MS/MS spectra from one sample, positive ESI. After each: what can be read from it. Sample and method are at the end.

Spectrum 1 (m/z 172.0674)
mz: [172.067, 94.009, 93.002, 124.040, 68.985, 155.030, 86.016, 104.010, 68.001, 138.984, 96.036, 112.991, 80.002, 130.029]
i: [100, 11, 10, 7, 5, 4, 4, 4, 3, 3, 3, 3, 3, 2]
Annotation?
Unassigned. Retention 0.5 min.

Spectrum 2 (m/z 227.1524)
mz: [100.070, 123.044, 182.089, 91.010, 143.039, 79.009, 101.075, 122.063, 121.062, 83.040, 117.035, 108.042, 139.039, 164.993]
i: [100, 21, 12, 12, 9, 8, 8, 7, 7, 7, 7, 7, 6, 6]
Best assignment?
Unassigned. Retention 0.7 min.

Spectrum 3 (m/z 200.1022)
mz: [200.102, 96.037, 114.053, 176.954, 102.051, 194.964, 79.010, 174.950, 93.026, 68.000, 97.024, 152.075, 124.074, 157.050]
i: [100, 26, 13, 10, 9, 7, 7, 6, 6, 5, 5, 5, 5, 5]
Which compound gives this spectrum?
Not annotated. Retention 0.8 min.

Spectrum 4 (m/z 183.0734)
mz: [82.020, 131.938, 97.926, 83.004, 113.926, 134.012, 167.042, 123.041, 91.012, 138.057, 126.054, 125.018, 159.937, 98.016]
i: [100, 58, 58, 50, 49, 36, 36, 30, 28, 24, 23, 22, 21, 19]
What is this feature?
No annotation. Retention 0.9 min.

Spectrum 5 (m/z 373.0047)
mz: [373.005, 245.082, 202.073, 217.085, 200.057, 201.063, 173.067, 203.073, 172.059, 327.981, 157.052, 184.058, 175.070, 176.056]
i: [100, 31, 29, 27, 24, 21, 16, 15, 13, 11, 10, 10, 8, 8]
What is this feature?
Losses from the precursor: CH3NO to 327.981. Retention 1.6 min.

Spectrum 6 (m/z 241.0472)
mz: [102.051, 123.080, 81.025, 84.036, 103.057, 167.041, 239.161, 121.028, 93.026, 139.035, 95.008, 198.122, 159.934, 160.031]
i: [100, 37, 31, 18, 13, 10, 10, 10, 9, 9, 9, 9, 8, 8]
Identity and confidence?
Tentative composition C12H10NaO4+. Some main peaks are unassigned, so the spectrum may be mixed. Retention 2.0 min.

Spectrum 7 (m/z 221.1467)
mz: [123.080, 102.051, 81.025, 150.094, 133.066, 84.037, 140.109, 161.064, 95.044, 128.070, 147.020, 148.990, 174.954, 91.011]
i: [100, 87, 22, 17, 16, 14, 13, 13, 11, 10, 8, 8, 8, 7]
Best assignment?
No annotation. Retention 2.1 min.

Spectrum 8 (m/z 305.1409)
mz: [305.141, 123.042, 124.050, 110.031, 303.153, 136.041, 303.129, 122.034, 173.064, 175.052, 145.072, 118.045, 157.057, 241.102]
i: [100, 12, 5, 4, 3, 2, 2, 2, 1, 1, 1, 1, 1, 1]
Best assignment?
Low-mass fragments fit 124.050 C5H6N3O+, 122.034 C5H4N3O+. Retention 2.1 min.

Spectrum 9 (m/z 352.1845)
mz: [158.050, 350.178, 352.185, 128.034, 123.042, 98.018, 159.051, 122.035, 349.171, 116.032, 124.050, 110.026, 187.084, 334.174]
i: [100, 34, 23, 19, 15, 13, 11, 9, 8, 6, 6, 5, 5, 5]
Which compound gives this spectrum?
Low-mass fragments fit 128.034 C5H6NO3+, 124.050 C5H6N3O+, 122.035 C5H4N3O+. Retention 2.2 min.

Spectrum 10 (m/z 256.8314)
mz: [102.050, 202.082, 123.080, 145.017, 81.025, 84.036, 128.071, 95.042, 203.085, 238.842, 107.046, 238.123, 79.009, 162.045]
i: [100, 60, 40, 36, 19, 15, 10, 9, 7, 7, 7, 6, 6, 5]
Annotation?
No confident match or formula. Retention 2.3 min.

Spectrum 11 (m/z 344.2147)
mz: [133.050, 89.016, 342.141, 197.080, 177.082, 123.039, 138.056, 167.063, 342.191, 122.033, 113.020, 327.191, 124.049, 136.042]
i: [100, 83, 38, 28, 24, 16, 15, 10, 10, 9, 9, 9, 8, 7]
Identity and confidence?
Low-mass fragments fit 133.050 C6H5N4+. Retention 2.3 min.

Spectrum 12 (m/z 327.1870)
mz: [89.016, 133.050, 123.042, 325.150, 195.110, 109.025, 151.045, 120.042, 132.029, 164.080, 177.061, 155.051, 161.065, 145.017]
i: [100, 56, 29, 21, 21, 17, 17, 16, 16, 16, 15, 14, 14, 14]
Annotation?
Unknown. Retention 2.3 min.

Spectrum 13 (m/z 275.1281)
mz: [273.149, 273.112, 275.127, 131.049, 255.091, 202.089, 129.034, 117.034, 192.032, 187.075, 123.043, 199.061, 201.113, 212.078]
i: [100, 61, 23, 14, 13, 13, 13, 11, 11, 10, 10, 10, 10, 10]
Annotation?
Tentative composition C16H19O4+. Retention 2.3 min.

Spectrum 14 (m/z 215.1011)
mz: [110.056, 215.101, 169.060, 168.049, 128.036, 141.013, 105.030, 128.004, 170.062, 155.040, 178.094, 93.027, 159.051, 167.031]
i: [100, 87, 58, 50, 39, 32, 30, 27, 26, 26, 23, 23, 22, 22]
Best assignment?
Low-mass fragments fit 169.060 C7H9N2O3+. Retention 2.3 min.

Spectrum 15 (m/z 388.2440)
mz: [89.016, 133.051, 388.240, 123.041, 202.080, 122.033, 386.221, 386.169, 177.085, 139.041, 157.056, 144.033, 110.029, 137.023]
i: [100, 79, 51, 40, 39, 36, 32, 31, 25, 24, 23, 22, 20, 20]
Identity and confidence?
Low-mass fragments fit 133.051 C6H5N4+. Retention 2.3 min.

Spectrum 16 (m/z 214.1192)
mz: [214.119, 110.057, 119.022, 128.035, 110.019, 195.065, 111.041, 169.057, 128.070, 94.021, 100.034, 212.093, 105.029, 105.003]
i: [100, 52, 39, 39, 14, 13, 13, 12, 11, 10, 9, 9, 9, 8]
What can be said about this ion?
Low-mass fragments fit 128.070 C6H10NO2+, 128.035 C5H6NO3+. Retention 2.4 min.

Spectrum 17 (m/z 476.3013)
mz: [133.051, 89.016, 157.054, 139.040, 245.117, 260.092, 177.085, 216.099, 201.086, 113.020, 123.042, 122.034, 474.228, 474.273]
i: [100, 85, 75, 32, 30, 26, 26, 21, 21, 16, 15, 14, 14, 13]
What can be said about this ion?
Tentative composition C27H42NO6+. This scan alone may not settle the call. Retention 2.4 min.

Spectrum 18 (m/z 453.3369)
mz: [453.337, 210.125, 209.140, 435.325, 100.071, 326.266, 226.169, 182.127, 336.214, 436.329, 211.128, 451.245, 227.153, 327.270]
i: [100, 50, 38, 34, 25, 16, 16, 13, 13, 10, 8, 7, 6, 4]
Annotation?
Tentative composition C30H45O3+. This scan alone may not settle the call. Retention 2.4 min.

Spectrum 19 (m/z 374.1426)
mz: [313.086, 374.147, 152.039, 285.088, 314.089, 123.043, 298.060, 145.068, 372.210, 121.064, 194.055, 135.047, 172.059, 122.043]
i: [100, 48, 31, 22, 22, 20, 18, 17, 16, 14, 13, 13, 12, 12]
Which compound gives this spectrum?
Low-mass fragments fit 121.064 C8H9O+. Retention 2.5 min.

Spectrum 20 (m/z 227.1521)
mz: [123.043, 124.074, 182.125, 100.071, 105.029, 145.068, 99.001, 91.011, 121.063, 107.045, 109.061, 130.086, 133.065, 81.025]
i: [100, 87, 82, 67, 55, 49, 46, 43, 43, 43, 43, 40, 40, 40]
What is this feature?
Low-mass fragments fit 130.086 C6H12NO2+. Retention 2.5 min.

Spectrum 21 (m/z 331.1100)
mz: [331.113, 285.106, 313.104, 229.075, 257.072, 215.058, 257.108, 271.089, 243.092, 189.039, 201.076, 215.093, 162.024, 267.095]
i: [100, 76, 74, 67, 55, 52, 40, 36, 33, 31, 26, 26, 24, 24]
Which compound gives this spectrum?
Losses from the precursor: C2H4O2 to 271.089, C2H2O3 to 257.108. Retention 2.5 min.

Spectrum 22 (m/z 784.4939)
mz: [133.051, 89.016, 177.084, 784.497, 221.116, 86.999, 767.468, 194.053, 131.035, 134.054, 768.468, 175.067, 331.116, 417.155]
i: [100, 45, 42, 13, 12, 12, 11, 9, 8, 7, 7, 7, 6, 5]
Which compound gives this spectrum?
Losses from the precursor: NH3 to 767.468. Low-mass fragments fit 133.051 C6H5N4+. Retention 2.5 min.

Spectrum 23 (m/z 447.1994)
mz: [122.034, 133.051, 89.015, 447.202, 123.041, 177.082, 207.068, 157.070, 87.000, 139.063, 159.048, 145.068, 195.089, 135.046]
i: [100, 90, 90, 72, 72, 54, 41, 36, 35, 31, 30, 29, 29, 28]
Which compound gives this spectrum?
Low-mass fragments fit 133.051 C6H5N4+. Retention 2.6 min.

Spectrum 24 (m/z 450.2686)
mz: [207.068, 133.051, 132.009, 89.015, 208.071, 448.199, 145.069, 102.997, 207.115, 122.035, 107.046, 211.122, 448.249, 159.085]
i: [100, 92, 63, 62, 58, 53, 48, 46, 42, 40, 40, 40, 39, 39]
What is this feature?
Low-mass fragments fit 133.051 C6H5N4+, 122.035 C5H4N3O+. Retention 2.6 min.

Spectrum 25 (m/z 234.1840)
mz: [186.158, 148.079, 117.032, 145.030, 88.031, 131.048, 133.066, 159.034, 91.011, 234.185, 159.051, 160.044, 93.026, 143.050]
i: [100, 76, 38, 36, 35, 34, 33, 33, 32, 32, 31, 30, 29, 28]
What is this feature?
Unknown. Retention 2.6 min.

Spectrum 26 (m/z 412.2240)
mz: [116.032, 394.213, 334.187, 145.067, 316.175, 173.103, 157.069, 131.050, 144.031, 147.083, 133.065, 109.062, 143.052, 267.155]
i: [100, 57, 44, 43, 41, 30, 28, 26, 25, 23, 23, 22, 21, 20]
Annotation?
Losses from the precursor: H2O to 394.213. Low-mass fragments fit 173.103 C6H13N4O2+. Retention 2.7 min.

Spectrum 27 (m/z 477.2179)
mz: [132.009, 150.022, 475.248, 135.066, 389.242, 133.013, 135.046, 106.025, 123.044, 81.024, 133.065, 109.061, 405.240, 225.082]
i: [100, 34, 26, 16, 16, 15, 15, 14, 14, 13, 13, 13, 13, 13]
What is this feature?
Low-mass fragments fit 135.066 C6H7N4+, 123.044 C7H7O2+. Retention 2.7 min.

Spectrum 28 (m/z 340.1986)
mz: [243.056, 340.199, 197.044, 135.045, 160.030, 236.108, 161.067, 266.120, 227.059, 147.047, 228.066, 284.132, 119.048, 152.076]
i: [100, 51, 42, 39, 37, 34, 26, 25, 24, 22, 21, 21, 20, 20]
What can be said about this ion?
No annotation. Retention 2.7 min.

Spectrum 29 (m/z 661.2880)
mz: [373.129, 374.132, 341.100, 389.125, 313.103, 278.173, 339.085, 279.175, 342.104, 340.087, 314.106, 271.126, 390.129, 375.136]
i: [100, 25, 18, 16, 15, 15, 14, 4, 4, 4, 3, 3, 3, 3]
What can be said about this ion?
Tentative formulas, best first: C35H41N4O9+ (score 0.11, explains 94%). Retention 2.8 min.

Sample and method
Source: Pseudo-nitzschia multistriata
MS platform: impact HD
Extract: methanol; C18 solid phase extraction
Material: culture supernatant (exometabolome)
Dataset: Pseudo-nitzschia multistriata
Tags: Pseudo-nitzschia, Natural Products, Endometabolome, Exometabolome
